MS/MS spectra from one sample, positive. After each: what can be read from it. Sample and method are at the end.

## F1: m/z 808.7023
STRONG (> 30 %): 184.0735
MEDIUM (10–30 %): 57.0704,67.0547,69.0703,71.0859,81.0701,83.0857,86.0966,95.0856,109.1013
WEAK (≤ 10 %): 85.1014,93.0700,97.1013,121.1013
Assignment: Small ions: 121.1013 C9H13+, 109.1013 C8H13+, 97.1013 C7H13+, 95.0856 C7H11+, 93.0700 C7H9+, 86.0966 C5H12N+, 85.1014 C6H13+, 83.0857 C6H11+, 81.0701 C6H9+, 71.0859 C5H11+, 69.0703 C5H9+, 67.0547 C5H7+. It comes off at 6.7 min.

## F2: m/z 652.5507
STRONG (> 30 %): 57.0704 [C4H9+],67.0547 [C5H7+],71.0495 [C4H7O+],81.0701 [C6H9+],95.0856 [C7H11+],109.1013 [C8H13+],309.2792 [C20H37O2+],355.2847 [C21H39O4+]
MEDIUM (10–30 %): 69.0703 [C5H9+],71.0859 [C5H11+],83.0858 [C6H11+],85.1014 [C6H13+],356.2881,407.3162 [C25H43O4+]
Assignment: Likely formula C39H70O6 ([M+NH4]+, ion C39H74NO6+). Class: Glycerolipids. (p = 0.91). It comes off at 6.7 min.

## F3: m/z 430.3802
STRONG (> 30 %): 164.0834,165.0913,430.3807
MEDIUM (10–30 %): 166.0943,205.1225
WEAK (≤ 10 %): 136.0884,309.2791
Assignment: Small ions: 165.0913 C10H13O2+. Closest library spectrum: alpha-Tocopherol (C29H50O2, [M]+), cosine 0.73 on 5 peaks; too weak to name it. It comes off at 6.8 min.

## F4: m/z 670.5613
STRONG (> 30 %): 57.0704 [C4H9+],67.0547 [C5H7+],69.0703 [C5H9+],71.0859 [C5H11+],81.0701 [C6H9+],83.0857 [C6H11+],85.1014 [C6H13+],95.0856 [C7H11+],109.1013 [C8H13+],355.2846 [C21H39O4+],381.3004 [C23H41O4+],383.3163 [C23H43O4+]
MEDIUM (10–30 %): 135.1169 [C10H15+],141.1276 [C9H17O+]
Assignment: Best ion formula, uncertain: C39H76NO7+. It comes off at 6.8 min.

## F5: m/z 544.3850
STRONG (> 30 %): 225.0761 [C11H13O5+]
MEDIUM (10–30 %): 161.0599 [C10H9O2+],179.0705 [C10H11O3+],183.0654 [C9H11O4+],185.0811 [C9H13O4+],207.0655 [C11H11O4+],226.0794,281.1388 [C15H21O5+],299.2220 [C17H31O4+]
WEAK (≤ 10 %): 57.0704 [C4H9+],71.0859 [C5H11+],197.0810 [C10H13O4+],243.0866 [C11H15O6+],327.2533 [C19H35O4+]
Assignment: Likely formula C29H50O8 ([M+NH4]+, ion C29H54NO8+). A better scan would help confirm this. (p = 0.89). It comes off at 6.8 min.

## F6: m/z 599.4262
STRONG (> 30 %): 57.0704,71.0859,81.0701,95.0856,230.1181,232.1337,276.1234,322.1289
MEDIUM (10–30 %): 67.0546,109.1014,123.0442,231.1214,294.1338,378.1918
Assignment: Small ions: 123.0442 C7H7O2+, 109.1014 C8H13+, 95.0856 C7H11+, 81.0701 C6H9+, 71.0859 C5H11+, 67.0546 C5H7+, 57.0704 C4H9+. It comes off at 6.8 min.

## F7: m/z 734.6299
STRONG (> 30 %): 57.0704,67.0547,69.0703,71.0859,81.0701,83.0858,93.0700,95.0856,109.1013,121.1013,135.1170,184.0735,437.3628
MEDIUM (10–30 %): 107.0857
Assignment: Small ions: 135.1170 C10H15+, 121.1013 C9H13+, 109.1013 C8H13+, 107.0857 C8H11+, 95.0856 C7H11+, 93.0700 C7H9+, 83.0858 C6H11+, 81.0701 C6H9+, 71.0859 C5H11+, 69.0703 C5H9+, 67.0547 C5H7+. It comes off at 6.8 min.

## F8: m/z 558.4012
STRONG (> 30 %): 151.0756 [C9H11O2+],179.0704 [C10H11O3+],197.0810 [C10H13O4+],239.0917 [C12H15O5+]
MEDIUM (10–30 %): 71.0859 [C5H11+],133.0649 [C9H9O+],181.0498 [C9H9O4+],193.0862 [C11H13O3+],198.0843,221.0809 [C12H13O4+],253.0706 [C12H13O6+],257.1021 [C12H17O6+]
WEAK (≤ 10 %): 57.0704 [C4H9+],211.0965 [C11H15O4+]
Assignment: Tentatively tetrapentyl cyclohexane-1,2,4,5-tetracarboxylate, CCCCCOC(=O)C1CC(C(=O)OCCCCC)C(C(=O)OCCCCC)CC1C(=O)OCCCCC or a related isomer (C30H52O8, [M+NH4]+). Class: Carboxylic acids and derivatives. A better scan would help confirm this. (p = 0.50). It comes off at 6.8 min.

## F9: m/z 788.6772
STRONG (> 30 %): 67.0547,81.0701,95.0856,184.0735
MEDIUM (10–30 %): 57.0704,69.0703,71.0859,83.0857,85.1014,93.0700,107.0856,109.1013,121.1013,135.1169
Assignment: Small ions: 135.1169 C10H15+, 121.1013 C9H13+, 109.1013 C8H13+, 107.0856 C8H11+, 95.0856 C7H11+, 93.0700 C7H9+, 85.1014 C6H13+, 83.0857 C6H11+, 81.0701 C6H9+, 71.0859 C5H11+, 69.0703 C5H9+, 67.0547 C5H7+. It comes off at 6.8 min.

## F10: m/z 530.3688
STRONG (> 30 %): 163.0755 [C10H11O2+],193.0497 [C10H9O4+],207.0654 [C11H11O4+],211.0603 [C10H11O5+],213.0759 [C10H13O5+],235.0602 [C12H11O5+],253.0709 [C12H13O6+]
MEDIUM (10–30 %): 121.0649 [C8H9O+],151.0393 [C8H7O3+],165.0548 [C9H9O3+],181.0497 [C9H9O4+],209.0810 [C11H13O4+],267.1230 [C14H19O5+],309.1335
Assignment: Likely formula C28H48O8 ([M+NH4]+, ion C28H52NO8+). A better scan would help confirm this. (p = 0.80). It comes off at 6.9 min.

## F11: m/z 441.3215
STRONG (> 30 %): 109.0650 [C7H9O+],181.0497 [C9H9O4+]
MEDIUM (10–30 %): 153.0549 [C8H9O3+],199.0600 [C9H11O5+]
WEAK (≤ 10 %): 57.0704 [C4H9+],71.0858 [C5H11+],81.0701 [C6H9+],110.0683,125.0599 [C7H9O2+],137.0599 [C8H9O2+],141.0546 [C7H9O3+],155.0706 [C8H11O3+],182.0530,255.1229 [C13H19O5+]
Assignment: Best ion formula, uncertain: C25H45O6+. (p = 0.59). It comes off at 6.9 min.
Candidates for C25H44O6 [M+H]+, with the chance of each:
3,4-bis(2-ethylhexoxycarbonyl)cyclohexane-1-carboxylic acid, CCCCC(CC)COC(=O)C1CCC(C(=O)O)CC1C(=O)OCC(CC)CCCC, p=0.09
3,5-bis(2-ethylhexoxycarbonyl)cyclohexane-1-carboxylic acid, CCCCC(CC)COC(=O)C1CC(C(=O)O)CC(C(=O)OCC(CC)CCCC)C1, p=0.05
2,5-bis(2-ethylhexoxycarbonyl)cyclohexane-1-carboxylic acid, CCCCC(CC)COC(=O)C1CCC(C(=O)OCC(CC)CCCC)C(C(=O)O)C1, p=0.05
CC(C)CCCCCOC(=O)C1CCC(C(=O)O)CC1C(=O)OCCCCCC(C)C, p=0.04
3,4-bis(octoxycarbonyl)cyclohexane-1-carboxylic acid, CCCCCCCCOC(=O)C1CCC(C(=O)O)CC1C(=O)OCCCCCCCC, p=0.03
none of these, p=0.74

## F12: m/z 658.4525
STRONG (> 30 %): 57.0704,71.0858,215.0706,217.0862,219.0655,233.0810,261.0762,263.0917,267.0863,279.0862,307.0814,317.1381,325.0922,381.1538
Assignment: Small ions: 71.0858 C5H11+, 57.0704 C4H9+. It comes off at 6.9 min.

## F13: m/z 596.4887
STRONG (> 30 %): 71.0495 [C4H7O+],71.0859 [C5H11+],81.0701 [C6H9+],95.0856 [C7H11+],299.2220 [C17H31O4+]
MEDIUM (10–30 %): 57.0704 [C4H9+],67.0547 [C5H7+],85.1014 [C6H13+],93.0700 [C7H9+],109.1013 [C8H13+],135.1170 [C10H15+],155.1432 [C10H19O+],300.2256,407.3159 [C25H43O4+]
Assignment: Best ion formula, uncertain: C35H66NO6+. It comes off at 6.9 min.

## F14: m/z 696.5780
STRONG (> 30 %): 57.0704 [C4H9+],67.0546 [C5H7+],69.0702 [C5H9+],71.0859 [C5H11+],81.0701 [C6H9+],83.0857 [C6H11+],85.1013 [C6H13+],93.0700 [C7H9+],95.0856 [C7H11+],107.0857 [C8H11+],109.1014 [C8H13+],135.1169 [C10H15+],381.3003 [C23H41O4+]
MEDIUM (10–30 %): 79.0545 [C6H7+]
Assignment: Best ion formula, uncertain: C41H78NO7+. It comes off at 7.0 min.

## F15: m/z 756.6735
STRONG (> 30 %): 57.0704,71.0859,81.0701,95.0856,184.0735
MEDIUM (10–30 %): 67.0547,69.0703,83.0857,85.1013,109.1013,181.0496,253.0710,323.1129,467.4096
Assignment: Small ions: 109.1013 C8H13+, 95.0856 C7H11+, 85.1013 C6H13+, 83.0857 C6H11+, 81.0701 C6H9+, 71.0859 C5H11+, 69.0703 C5H9+, 67.0547 C5H7+, 57.0704 C4H9+. It comes off at 7.0 min.

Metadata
Sample origin: Mus musculus
Acquired on: Q Exactive
Preparation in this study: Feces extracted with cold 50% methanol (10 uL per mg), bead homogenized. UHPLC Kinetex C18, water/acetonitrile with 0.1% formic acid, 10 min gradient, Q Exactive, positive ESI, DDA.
Method: C18 positive mode DDA Q Exactive
Data set: Maternal Infant Mouse Antibiotics
